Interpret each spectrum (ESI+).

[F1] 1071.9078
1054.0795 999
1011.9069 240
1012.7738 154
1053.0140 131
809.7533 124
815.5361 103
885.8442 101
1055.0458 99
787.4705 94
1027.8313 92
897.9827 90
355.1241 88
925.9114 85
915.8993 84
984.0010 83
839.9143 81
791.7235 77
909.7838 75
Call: Ion formula probably C72H120NaO4+. Another ion of the same compound would help confirm this. Elutes at 65.5 min.

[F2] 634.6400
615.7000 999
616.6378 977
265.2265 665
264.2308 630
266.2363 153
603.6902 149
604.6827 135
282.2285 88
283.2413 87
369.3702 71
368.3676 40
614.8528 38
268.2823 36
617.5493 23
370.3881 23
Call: Ion formula probably C42H82NO2+. The selected precursor is its M+2 isotope peak. Elutes at 65.0 min.

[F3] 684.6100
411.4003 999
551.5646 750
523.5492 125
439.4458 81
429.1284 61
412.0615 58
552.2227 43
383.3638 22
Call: Ion formula probably C41H82NO6+. A better scan would help confirm this. Elutes at 65.5 min.

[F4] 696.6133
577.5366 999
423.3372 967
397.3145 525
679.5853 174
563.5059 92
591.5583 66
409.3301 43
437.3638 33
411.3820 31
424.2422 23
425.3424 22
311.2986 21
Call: Ion formula C42H82NO6+; adduct and structure open. A better scan would help confirm this. Elutes at 65.0 min.

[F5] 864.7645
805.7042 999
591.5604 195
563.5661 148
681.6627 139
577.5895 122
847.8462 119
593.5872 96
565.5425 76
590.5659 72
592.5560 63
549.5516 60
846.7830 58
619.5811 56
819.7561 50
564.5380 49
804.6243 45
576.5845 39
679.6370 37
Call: Ion formula probably C53H102NO7+. Another ion of the same compound would help confirm this. Much of the strong signal is not assigned to this ion. Elutes at 65.5 min.

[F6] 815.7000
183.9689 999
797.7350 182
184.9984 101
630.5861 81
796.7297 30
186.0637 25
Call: Ion formula C47H96N2O6P+; adduct and structure open. Another ion of the same compound would help confirm this. Much of the strong signal is not assigned to this ion. Elutes at 65.3 min.

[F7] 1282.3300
341.0278 999
446.1022 415
357.1388 412
1264.2854 389
445.1720 389
373.1617 325
372.0914 305
431.1577 268
342.0373 207
342.9702 193
522.0441 180
343.9263 153
371.2623 148 C13H35N6O6+
355.0685 145
356.1651 133
506.2437 131
595.0856 126
447.2877 123
Call: Ion formula probably C63H58Cl2N9O17+. Elutes at 65.6 min.

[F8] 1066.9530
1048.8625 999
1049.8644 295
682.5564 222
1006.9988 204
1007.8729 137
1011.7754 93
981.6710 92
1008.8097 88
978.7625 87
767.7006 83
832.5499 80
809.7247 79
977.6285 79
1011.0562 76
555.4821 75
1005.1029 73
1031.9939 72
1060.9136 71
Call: Ion formula probably C72H124NO4+. Another ion of the same compound would help confirm this. Elutes at 65.5 min.

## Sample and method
Source: Mus musculus
Instrument: LTQ Orbitrap Velos
Study design: Mouse lungs were collected after infection with wild-type H7N9 influenza virus, mutant H7N9 viruses or mock inoculum. Lipidomics was measured at 1, 2, 4 and 7 days post infection to follow the host lipid response over time.
Method: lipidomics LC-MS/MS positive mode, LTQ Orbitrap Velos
Material: lung
Time: 1 days
Dataset: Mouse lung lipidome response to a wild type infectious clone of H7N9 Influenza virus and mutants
